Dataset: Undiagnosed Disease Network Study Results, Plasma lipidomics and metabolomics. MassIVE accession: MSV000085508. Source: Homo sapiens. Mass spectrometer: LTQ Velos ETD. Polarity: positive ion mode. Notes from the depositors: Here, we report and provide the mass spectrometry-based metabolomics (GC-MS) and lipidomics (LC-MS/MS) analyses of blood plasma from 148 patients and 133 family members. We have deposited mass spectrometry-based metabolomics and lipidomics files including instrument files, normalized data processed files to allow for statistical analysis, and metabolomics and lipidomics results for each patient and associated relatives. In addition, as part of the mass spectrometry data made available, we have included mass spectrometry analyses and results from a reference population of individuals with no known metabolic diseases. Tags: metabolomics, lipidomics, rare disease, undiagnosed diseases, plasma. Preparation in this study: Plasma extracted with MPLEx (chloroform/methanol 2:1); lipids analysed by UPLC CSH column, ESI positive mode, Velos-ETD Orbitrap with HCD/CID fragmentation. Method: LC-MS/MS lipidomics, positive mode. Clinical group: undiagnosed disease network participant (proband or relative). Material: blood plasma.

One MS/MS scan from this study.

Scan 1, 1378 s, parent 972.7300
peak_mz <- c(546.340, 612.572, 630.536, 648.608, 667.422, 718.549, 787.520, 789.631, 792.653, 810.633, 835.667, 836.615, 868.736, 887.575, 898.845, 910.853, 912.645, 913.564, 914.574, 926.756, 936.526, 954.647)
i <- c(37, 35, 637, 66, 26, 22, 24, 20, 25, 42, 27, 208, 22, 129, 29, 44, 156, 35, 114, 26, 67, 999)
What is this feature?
Tentative composition C54H102NO13+. This scan alone may not settle the call.
